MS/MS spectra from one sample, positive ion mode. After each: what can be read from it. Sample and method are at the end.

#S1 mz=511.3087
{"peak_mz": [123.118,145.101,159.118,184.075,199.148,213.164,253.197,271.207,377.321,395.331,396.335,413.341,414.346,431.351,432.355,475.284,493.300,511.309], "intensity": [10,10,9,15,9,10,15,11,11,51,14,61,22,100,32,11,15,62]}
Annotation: Neutral losses: H2O to 493.300. Fragments with one fitting formula: 159.118 C12H15+, 123.118 C9H15+. No confident formula. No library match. RT 400 s.

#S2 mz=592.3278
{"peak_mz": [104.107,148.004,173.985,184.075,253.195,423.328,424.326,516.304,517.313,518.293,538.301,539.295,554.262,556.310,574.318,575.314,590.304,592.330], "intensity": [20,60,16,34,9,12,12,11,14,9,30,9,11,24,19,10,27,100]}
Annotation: Neutral losses: 2 H2O to 556.310, 3 H2O to 538.301. Fragments with one fitting formula: 104.107 C5H14NO+. Ranked ion formulas (unconfirmed): C30H51NNaO7S+ 0.21. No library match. RT 397 s.

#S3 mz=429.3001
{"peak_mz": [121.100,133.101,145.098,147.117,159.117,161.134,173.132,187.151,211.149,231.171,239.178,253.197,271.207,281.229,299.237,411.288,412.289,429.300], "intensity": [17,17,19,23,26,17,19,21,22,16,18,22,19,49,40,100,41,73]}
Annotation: Fragments with one fitting formula: 161.134 C12H17+, 145.098 C6H13N2O2+. No confident formula. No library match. RT 397 s.

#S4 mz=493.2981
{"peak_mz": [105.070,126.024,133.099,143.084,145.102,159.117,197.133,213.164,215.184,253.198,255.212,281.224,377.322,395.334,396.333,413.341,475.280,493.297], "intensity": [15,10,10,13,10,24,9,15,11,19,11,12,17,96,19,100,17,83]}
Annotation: Fragments with one fitting formula: 159.117 C12H15+, 145.102 C11H13+, 105.070 C8H9+. No confident formula. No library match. RT 404 s.

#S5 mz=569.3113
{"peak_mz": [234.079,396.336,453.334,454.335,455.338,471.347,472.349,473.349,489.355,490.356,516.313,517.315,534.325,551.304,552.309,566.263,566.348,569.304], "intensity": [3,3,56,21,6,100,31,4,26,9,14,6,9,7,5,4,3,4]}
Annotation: C28H50NaO8S+; most likely C28H50O8S as [M+Na]+. No structure assigned. RT 401 s.

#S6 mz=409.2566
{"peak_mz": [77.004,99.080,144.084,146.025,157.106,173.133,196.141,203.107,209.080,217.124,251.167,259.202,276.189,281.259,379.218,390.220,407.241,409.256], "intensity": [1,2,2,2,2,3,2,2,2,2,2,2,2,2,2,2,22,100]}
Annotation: No confident formula. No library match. RT 407 s.

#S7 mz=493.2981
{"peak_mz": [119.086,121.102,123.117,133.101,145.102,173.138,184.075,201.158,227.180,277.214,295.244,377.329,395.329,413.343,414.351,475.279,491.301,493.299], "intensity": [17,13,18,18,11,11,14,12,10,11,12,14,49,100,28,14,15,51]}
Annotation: Tentative composition C28H45O5S+. RT 405 s.

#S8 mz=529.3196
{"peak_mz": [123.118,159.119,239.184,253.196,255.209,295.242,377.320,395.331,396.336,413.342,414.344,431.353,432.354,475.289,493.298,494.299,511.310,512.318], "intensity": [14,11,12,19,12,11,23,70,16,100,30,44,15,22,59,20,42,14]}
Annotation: The ion is C28H49O7S+. RT 404 s.

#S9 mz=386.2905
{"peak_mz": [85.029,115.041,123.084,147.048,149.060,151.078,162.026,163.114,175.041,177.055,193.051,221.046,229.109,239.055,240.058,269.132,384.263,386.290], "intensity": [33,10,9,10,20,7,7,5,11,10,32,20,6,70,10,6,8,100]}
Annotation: Fragments with one fitting formula: 163.114 C11H15O+, 115.041 C5H7O3+, 85.029 C4H5O2+. No confident formula. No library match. RT 409 s.

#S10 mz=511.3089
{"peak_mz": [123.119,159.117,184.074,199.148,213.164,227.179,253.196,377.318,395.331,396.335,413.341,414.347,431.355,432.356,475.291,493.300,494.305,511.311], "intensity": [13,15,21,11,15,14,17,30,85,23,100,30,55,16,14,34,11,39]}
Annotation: The ion is C28H47O6S+. Another ion of the same compound would help confirm this. RT 404 s.

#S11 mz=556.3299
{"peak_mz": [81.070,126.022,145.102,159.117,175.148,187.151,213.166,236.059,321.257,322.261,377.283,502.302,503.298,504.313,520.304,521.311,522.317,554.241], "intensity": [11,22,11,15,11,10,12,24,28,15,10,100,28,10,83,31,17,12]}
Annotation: Tentative composition C29H50NO7S+. A better scan would help confirm this. RT 401 s.

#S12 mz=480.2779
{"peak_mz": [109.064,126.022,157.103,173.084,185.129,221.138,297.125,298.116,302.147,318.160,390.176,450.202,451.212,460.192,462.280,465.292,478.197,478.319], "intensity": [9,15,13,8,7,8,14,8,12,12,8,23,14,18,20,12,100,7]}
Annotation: Tentative composition C26H42NO5S+. A better scan would help confirm this. Much of the strong signal is not assigned to this ion. RT 412 s.

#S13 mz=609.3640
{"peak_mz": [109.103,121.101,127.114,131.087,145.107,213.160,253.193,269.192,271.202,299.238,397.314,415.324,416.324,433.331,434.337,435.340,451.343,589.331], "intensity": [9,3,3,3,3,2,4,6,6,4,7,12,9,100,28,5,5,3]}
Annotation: Tentative composition C33H53O10+. A better scan would help confirm this. RT 411 s.

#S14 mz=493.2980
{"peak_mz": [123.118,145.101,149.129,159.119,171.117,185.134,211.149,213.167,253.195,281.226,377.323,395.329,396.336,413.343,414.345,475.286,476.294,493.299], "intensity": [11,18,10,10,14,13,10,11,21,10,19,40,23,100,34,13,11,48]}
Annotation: Tentative composition C28H45O5S+. A better scan would help confirm this. RT 403 s.

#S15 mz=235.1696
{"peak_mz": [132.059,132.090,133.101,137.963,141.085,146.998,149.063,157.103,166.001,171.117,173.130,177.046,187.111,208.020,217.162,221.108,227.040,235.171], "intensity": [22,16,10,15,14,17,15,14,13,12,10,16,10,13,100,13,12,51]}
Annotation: Tentative composition C15H23O2+. A better scan would help confirm this. RT 399 s.

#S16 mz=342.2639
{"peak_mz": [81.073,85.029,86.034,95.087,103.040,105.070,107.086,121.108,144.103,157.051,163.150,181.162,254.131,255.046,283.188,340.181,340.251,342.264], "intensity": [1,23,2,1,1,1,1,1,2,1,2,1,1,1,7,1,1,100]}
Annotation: Fragments with one fitting formula: 163.150 C12H19+, 144.103 C7H14NO2+, 95.087 C7H11+, 85.029 C4H5O2+. No confident formula. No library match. RT 407 s.

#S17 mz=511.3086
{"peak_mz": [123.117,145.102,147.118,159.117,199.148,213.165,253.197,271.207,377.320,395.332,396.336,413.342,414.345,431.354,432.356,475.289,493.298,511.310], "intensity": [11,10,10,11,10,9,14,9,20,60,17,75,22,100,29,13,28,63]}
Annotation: The ion is C28H47O6S+. Another ion of the same compound would help confirm this. RT 401 s.

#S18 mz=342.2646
{"peak_mz": [79.055,85.029,100.991,151.114,157.048,158.103,163.075,184.075,199.145,211.082,213.169,237.070,242.105,250.025,283.140,283.189,307.266,342.265], "intensity": [5,72,4,5,5,4,8,4,4,8,4,5,7,4,4,12,5,100], "assignment": ["C6H7+","C4H5O2+","","","","","","","","","","","","","","","","C19H36NO4+ (precursor)"]}
Annotation: Tentative composition C19H36NO4+. Likely class: Fatty Acyls. RT 408 s.

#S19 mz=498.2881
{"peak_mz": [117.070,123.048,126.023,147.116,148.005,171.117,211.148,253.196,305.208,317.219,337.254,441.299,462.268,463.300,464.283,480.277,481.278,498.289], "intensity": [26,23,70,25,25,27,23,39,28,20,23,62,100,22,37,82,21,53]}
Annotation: The ion is C26H44NO6S+. RT 399 s.

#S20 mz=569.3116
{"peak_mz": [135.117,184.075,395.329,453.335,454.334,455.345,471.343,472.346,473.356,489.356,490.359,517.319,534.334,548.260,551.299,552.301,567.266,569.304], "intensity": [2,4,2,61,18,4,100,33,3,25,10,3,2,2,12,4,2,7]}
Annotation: C28H50NaO8S+; most likely C28H50O8S as [M+Na]+. No structure assigned. RT 403 s.

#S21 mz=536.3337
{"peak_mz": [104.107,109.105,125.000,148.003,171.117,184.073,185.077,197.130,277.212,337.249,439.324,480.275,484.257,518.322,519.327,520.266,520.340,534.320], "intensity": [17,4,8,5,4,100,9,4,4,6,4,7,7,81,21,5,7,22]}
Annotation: The ion is C26H51NO8P+. A better scan would help confirm this. RT 410 s.

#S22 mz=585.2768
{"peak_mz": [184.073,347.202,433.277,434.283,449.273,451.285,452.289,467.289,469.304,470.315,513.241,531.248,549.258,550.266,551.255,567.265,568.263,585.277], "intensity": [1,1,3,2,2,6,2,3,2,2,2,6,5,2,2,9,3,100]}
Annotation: Neutral losses: 2 H2O to 549.258, 3 H2O to 531.248. No confident formula. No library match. RT 404 s.

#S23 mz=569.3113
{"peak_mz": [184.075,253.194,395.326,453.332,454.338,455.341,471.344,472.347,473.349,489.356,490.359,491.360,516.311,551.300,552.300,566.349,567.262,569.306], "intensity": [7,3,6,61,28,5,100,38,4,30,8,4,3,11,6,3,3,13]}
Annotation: C28H50NaO8S+; most likely C28H50O8S as [M+Na]+. No structure assigned. RT 402 s.

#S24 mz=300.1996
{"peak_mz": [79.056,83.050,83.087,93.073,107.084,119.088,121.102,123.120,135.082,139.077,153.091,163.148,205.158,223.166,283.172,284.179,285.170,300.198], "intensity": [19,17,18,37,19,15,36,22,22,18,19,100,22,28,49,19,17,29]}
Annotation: The ion is C16H30NO2S+. A better scan would help confirm this. RT 396 s.

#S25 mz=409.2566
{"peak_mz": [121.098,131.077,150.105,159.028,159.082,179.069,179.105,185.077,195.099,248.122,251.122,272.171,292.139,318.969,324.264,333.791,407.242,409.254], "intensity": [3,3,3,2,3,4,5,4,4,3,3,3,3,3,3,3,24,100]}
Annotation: Fragments with one fitting formula: 121.098 C4H13N2O2+. No confident formula. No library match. RT 409 s.

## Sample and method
Species: Mus musculus
Acquired on: maXis 4G
Study design: Blood plasma from a twin cohort with healthy individuals and patients with liver cirrhosis (NAFLD), plus mouse samples from germ-free and specific-pathogen-free animals, profiled by untargeted LC-MS metabolomics. The design supports comparing cirrhosis with healthy plasma.
Preparation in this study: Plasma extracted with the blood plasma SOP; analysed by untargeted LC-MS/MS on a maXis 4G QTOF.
Run details: group: germ-free mouse
Project: Nobel twin study blood plasma
